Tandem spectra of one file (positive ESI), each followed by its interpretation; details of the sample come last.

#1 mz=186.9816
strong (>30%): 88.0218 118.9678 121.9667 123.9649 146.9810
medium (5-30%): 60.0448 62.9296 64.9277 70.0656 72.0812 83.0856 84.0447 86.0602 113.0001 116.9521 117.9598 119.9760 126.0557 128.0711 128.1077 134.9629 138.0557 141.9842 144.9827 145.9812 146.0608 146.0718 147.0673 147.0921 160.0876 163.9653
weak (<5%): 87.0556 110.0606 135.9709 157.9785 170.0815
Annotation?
Likely inorganic or metal-containing ion. A better scan would help confirm this. Confidence 0.76. Retention 6.1 min.

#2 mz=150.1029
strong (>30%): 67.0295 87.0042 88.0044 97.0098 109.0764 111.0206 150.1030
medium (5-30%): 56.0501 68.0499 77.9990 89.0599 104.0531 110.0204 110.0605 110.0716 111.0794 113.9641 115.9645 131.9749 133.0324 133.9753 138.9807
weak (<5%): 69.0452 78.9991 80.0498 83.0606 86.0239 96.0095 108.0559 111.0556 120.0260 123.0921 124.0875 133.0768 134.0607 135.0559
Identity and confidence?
Ion formula probably C8H12N3+. This spectrum alone may not be enough to confirm it. Some main peaks are unassigned, so the spectrum may be mixed. Retention 6.1 min.

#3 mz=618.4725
strong (>30%): 81.0702 [C6H9+] 95.0857 [C7H11+] 109.1016 [C8H13+] 126.0555 [C6H8NO2+] 135.1175 [C10H15+] 138.0557 [C7H8NO2+] 147.1174 [C11H15+] 161.1328 [C12H17+] 204.0874 [C8H14NO5+] 397.3837 [C29H49+] 604.4737
medium (5-30%): 57.0705 [C4H9+] 69.0704 [C5H9+] 71.0860 [C5H11+] 83.0858 [C6H11+] 85.1014 [C6H13+] 93.0701 [C7H9+] 97.1014 [C7H13+] 105.0702 [C8H9+] 107.0858 [C8H11+] 111.1173 [C8H15+] 119.0860 [C9H11+] 121.1017 [C9H13+] 123.1173 [C9H15+] 133.1018 [C10H13+] 137.1333 [C10H17+] 144.0661 [C6H10NO3+] 149.1330 [C11H17+] 168.0660 [C8H10NO3+] 175.1487 [C13H19+] 186.0769 [C8H12NO4+] 189.1643 [C14H21+] 215.1801 [C16H23+] 243.2114 [C18H27+] 264.2693 [C18H34N+] 398.3868
Identity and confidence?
[M+H]+ of C37H63NO6; a weak lead is CCC(CCC(C)C1CCC2C3CC=C4CC(OC5OC(CO)C(O)C(O)C5NC(C)=O)CCC4(C)C3CCC12C)C(C)C or something close to it. Likely class: Steroids and steroid derivatives. Confidence 0.51. Retention 6.1 min.
Chance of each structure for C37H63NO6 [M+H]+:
- CCC(CCC(C)C1CCC2C3CC=C4CC(OC5OC(CO)C(O)C(O)C5NC(C)=O)CCC4(C)C3CCC12C)C(C)C (35%)
- something else (65%)

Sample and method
Organism: Mus musculus
Instrument: Q-Exactive
Run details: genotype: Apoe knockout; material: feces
Title: ApoEKO IHC mousegut
